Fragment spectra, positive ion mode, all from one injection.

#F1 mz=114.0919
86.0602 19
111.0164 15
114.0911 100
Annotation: C6H12NO+; most likely C6H11NO as [M+H]+. No structure assigned. This scan alone may not settle the call. (p = 0.92). RT 9.1 min.
Possible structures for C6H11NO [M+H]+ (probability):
- 0.22 N-Formylpiperidine, O=CN1CCCCC1
- 0.05 2-methyl-N-methylidenebutanamide, C=NC(=O)C(C)CC
- 0.05 4-ethyl-3-methylazetidin-2-one, CCC1NC(=O)C1C
- 0.68 something else
Peaks:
- m/z 86.0602 C4H8NO+ (loss of C2H4)
- m/z 114.0911 precursor

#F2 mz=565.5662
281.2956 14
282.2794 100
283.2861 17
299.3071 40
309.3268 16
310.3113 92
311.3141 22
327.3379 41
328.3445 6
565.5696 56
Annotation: Likely N-[2-(hexadecanoylamino)ethyl]octadecanamide, CCCCCCCCCCCCCCCCCC(=O)NCCNC(=O)CCCCCCCCCCCCCCC or a close isomer (C36H72N2O2, [M+H]+). (p = 0.72). RT 9.5 min.
Possible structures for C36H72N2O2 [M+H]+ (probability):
- 0.72 N-[2-(hexadecanoylamino)ethyl]octadecanamide, CCCCCCCCCCCCCCCCCC(=O)NCCNC(=O)CCCCCCCCCCCCCCC
- 0.28 something else
Peaks:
- m/z 281.2956 C18H37N2+
- m/z 282.2794 C18H36NO+
- m/z 299.3071 C18H39N2O+
- m/z 309.3268 C20H41N2+
- m/z 310.3113 C20H40NO+
- m/z 327.3379 C20H43N2O+
- m/z 565.5696 precursor

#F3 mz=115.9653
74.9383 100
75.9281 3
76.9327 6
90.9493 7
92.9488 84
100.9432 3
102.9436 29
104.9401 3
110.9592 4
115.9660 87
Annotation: Likely inorganic or metal-containing ion. (p = 0.80). RT 10.0 min.

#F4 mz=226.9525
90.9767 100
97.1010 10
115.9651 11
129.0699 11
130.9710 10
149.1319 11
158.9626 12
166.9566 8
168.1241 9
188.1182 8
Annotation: Probably not a sample metabolite as such: salt cluster ion, C3H3O6Na4+. This scan alone may not settle the call. (p = 0.95). RT 9.9 min.

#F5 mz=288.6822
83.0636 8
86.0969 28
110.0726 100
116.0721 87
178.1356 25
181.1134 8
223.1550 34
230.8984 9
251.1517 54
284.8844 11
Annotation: Low-mass fragments fit 86.0969 C5H12N+. No formula scored well. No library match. RT 10.0 min.

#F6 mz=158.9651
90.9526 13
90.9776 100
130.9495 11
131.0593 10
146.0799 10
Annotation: Probably not a sample metabolite as such: salt cluster ion, C2H2O4Na3+. This scan alone may not settle the call. (p = 0.87). RT 10.0 min.

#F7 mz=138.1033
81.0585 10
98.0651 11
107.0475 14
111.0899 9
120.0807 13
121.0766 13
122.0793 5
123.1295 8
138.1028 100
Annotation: Best ion formula, uncertain: C7H12N3+. This scan alone may not settle the call. RT 9.9 min.

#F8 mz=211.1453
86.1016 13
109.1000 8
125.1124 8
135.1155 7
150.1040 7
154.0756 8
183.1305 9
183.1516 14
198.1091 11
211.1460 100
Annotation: Ion formula C11H19N2O2+; adduct and structure open. This scan alone may not settle the call. RT 9.2 min.

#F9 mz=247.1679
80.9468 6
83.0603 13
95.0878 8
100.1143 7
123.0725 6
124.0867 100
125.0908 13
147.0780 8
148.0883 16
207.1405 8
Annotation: Ion formula C12H19N6+; adduct and structure open. This scan alone may not settle the call. (p = 0.96). RT 10.0 min.
Peaks:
- m/z 83.0603 C4H7N2+
- m/z 124.0867 C6H10N3+
- m/z 148.0883 C8H10N3+ (loss of C4H9N3)

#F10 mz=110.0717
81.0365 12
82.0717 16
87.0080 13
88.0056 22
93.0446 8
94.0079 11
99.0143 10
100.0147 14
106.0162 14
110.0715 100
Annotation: Ion formula C5H8N3+; adduct and structure open. This scan alone may not settle the call. RT 9.9 min.

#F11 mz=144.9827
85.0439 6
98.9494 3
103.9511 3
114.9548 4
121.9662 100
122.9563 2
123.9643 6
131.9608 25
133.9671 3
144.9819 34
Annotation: Likely inorganic or metal-containing ion. (p = 0.80). RT 9.6 min.

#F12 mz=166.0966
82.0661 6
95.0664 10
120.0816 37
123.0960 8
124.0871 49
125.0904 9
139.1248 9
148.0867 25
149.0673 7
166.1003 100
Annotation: Mass differences fit H2O to 148.0867, C2H2O to 124.0871. Ranked ion formulas (unconfirmed): C8H12N3O+ 0.92. If right, neutral C8H11N3O, [M+H]+. If C8H12N3O+: fragment formulas: 148.0867 C8H10N3+, 124.0871 C6H10N3+, 82.0661 C5H8N+. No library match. RT 9.6 min.

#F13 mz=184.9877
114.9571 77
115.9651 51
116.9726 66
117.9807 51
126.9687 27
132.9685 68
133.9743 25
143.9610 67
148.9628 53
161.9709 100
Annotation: Likely inorganic or metal-containing ion. (p = 0.80). RT 10.0 min.

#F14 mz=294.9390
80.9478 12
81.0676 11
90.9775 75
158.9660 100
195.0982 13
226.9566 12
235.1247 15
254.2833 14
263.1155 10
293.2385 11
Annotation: No formula scored well. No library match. RT 10.0 min.

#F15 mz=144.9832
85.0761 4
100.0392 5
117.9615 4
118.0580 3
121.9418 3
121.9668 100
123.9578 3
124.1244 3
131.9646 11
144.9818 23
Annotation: Best ion formula, uncertain: C5H2N2NaS+. This scan alone may not settle the call. Much of the strong signal is not assigned to this ion. RT 9.0 min.

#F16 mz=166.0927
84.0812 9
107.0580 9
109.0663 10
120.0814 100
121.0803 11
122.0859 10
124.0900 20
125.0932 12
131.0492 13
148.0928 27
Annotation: No formula scored well. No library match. RT 9.0 min.

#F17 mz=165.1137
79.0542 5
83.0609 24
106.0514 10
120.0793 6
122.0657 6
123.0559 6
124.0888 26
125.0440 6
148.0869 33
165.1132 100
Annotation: Best ion formula, uncertain: C8H13N4+. RT 10.0 min.

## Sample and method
Species named by the depositors: Homo sapiens
Instrument: maXis
This injection: method: C18 reverse phase, positive ESI, maXis Impact HD; extract: SPE, 100% methanol elution; medium: tryptic soy broth; material: culture supernatant; strain: Clostridium clostridioforme 2 1 49FAA; setting: anaerobic
Dataset: HMP cultures full set
Accession: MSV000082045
